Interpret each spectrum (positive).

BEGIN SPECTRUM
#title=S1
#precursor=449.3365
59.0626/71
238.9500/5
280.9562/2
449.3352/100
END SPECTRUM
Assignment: Ion formula C26H45N2O4+; adduct and structure open. Another ion of the same compound would help confirm this. Observed at 205 s.

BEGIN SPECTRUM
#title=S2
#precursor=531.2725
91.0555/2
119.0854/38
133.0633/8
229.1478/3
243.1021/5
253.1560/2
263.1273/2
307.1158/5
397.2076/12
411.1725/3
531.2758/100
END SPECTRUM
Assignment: Best ion formula, uncertain: C33H39O6+. Another ion of the same compound would help confirm this. Estimated probability 0.58. Observed at 214 s.

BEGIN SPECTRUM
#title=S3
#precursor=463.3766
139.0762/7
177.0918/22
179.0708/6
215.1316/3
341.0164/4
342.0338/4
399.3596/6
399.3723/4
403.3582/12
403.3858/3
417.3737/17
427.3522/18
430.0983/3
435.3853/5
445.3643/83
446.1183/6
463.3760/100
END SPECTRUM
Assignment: Best ion formula, uncertain: C29H51O4+. A better scan would help confirm this. Observed at 209 s.

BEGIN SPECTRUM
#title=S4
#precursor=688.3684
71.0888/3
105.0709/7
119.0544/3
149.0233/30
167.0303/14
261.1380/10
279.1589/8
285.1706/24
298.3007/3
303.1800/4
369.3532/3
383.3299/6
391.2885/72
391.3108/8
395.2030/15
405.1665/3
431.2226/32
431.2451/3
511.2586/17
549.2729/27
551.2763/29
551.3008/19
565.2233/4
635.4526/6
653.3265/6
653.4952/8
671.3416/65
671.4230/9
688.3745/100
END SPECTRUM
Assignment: Tentative formulas, best first: C29H58N3O13S+ 0.13. Precursor loses NH3 to 671.3416. Small ions: 105.0709 C8H9+. Observed at 223 s.

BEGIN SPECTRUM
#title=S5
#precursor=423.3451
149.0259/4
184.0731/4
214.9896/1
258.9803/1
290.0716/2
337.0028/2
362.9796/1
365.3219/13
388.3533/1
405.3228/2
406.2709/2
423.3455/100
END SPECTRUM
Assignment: Ion formula C24H48NaO4+; adduct and structure open. Another ion of the same compound would help confirm this. Observed at 222 s.

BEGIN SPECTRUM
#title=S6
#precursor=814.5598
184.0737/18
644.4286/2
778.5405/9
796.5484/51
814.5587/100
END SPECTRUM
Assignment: Best ion formula, uncertain: C44H81NO10P+. Class: Glycerophospholipids. Estimated probability 0.83. Observed at 223 s.

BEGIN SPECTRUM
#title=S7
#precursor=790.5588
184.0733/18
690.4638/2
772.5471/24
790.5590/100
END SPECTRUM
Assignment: Best ion formula, uncertain: C42H81NO10P+. Class: Glycerophospholipids. Estimated probability 0.90. Observed at 215 s.

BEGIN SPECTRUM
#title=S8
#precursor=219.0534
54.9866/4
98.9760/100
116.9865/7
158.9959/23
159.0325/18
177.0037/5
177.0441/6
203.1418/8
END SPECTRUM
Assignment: Likely metal adduct ion. Estimated probability 0.60. Observed at 206 s.

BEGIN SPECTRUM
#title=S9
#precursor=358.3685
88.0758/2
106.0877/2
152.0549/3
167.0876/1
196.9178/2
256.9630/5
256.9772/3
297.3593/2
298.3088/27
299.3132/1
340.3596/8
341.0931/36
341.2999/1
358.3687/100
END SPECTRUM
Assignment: Best ion formula, uncertain: C22H48NO2+. Observed at 222 s.

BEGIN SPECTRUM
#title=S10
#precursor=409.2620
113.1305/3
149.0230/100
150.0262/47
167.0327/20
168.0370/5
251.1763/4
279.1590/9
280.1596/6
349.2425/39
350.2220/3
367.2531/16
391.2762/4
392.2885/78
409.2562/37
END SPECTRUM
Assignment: Precursor loses C2H2O to 367.2531, C2H4O2 to 349.2425. Observed at 204 s.

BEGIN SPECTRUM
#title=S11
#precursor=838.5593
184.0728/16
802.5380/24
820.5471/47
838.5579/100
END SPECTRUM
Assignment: A weak lead: PC 38:6;O2, C46H80NO10P, [M+H]+. Estimated probability 0.51. Observed at 215 s.

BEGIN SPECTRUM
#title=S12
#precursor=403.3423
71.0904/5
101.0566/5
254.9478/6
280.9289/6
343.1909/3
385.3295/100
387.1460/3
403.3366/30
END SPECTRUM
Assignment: Likely formula C23H46O5 ([M+H]+, ion C23H47O5+). A better scan would help confirm this. Estimated probability 0.85. Observed at 209 s.
Ranked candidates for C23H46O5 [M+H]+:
  [3-hydroxy-2,2-bis(hydroxymethyl)propyl] octadecanoate, CCCCCCCCCCCCCCCCCC(=O)OCC(CO)(CO)CO, p=17%
  [2-hydroxy-3-(2-hydroxyethoxy)propyl] octadecanoate, CCCCCCCCCCCCCCCCCC(=O)OCC(O)COCCO, p=4%
  CC(C)CCCCCCCCCCCCCCC(=O)OCC(CO)(CO)CO, p=4%
  not listed, p=75%

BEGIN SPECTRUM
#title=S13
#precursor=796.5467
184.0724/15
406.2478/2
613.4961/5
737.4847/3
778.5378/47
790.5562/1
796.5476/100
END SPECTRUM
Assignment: Likely formula C44H78NO9P ([M+H]+, ion C44H79NO9P+). Class: Glycerophospholipids. Estimated probability 0.80. Observed at 215 s.

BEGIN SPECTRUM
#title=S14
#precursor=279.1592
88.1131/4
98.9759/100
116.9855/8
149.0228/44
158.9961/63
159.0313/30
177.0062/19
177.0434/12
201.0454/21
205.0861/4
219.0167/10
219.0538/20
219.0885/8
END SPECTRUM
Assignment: Probably not a sample metabolite as such: calcium adduct ion, CaC10H27N2O4+. Estimated probability 0.73. Observed at 206 s.

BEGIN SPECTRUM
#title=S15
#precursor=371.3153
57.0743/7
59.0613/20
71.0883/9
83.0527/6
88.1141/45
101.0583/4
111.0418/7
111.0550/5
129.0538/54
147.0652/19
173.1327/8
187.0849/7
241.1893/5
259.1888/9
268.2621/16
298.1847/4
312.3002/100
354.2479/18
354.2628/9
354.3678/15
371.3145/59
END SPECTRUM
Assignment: Likely formula C22H42O4 ([M+H]+, ion C22H43O4+). Observed at 208 s.

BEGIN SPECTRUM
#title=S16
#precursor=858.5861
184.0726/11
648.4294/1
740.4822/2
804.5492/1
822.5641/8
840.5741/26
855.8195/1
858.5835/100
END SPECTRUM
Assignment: Precursor loses H2O to 840.5741, 2 H2O to 822.5641. Observed at 221 s.

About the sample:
Species: Rattus norvegicus
Sample: feeding state: Fed; method: reversed phase LC-QTOF; time: 52 weeks of diet; genotype: high capacity runner; material: plasma; treatment: ad libitum feeding
Dataset: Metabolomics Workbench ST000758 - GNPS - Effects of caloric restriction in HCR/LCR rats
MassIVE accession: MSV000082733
